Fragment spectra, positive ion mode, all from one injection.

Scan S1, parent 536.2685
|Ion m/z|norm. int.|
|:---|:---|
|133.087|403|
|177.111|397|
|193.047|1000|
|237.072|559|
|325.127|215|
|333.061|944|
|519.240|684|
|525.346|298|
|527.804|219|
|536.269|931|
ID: Ion formula C24H42NO12+; adduct and structure open. This scan alone may not settle the call. Eluted at 3.5 min.

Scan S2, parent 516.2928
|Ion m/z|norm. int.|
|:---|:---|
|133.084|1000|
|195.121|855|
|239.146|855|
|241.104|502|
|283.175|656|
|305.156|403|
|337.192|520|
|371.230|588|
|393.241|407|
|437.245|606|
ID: Tentative formulas, best first: C29H42NO7+, score 0.15. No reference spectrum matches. Eluted at 3.2 min.

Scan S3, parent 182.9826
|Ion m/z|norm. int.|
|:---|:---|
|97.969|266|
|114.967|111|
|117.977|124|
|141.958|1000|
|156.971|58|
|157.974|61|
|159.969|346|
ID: Likely inorganic or metal-containing ion. (p = 0.80). Eluted at 3.2 min.

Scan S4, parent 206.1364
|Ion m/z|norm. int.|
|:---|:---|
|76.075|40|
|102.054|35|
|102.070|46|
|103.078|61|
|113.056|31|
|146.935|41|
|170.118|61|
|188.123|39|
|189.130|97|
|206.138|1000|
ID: Tentative composition C9H20NO4+. Eluted at 3.3 min.

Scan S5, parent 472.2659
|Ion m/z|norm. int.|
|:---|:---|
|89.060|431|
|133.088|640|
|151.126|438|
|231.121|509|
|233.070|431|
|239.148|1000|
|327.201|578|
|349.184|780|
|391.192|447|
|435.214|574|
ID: Fragments with one fitting formula: 89.060 C4H9O2+. Possible markers: 89.060 (polyethylene glycol unit). Formula: undetermined. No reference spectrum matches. Eluted at 3.1 min.

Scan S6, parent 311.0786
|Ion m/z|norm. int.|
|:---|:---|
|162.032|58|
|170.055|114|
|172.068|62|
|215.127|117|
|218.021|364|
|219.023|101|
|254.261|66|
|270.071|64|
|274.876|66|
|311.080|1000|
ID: [M+H]+ of C12H14N4O4S; a weak lead is Sulfadimethoxine, COc1cc(NS(=O)(=O)c2ccc(N)cc2)nc(OC)n1 or something close to it. (p = 0.58). Eluted at 3.2 min.
Chance of each structure for C12H14N4O4S [M+H]+: Sulfadimethoxine, COc1cc(NS(=O)(=O)c2ccc(N)cc2)nc(OC)n1 0.43 | something else 0.57
Fragment ions: m/z 170.055 C6H8N3O3+ | m/z 215.127 C12H15N4+ | m/z 311.080 C12H15N4O4S+ precursor

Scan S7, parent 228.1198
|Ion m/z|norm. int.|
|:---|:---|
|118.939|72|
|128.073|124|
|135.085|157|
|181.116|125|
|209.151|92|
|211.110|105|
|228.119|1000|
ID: Ion formula C9H19NNaO4+; adduct and structure open. Another ion of the same compound would help confirm this. Eluted at 3.2 min.

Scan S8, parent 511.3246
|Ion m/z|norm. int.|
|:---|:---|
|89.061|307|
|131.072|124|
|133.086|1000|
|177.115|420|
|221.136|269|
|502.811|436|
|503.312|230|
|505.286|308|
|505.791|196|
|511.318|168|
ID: Fragments with one fitting formula: 89.061 C4H9O2+. Possible markers: 89.061 (polyethylene glycol unit). Formula: undetermined. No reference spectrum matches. Eluted at 3.4 min.

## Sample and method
Organism: Homo sapiens
Acquired on: maXis
Preparation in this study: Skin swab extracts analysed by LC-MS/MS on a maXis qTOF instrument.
Material: skin swab extract
Study: skin swabs
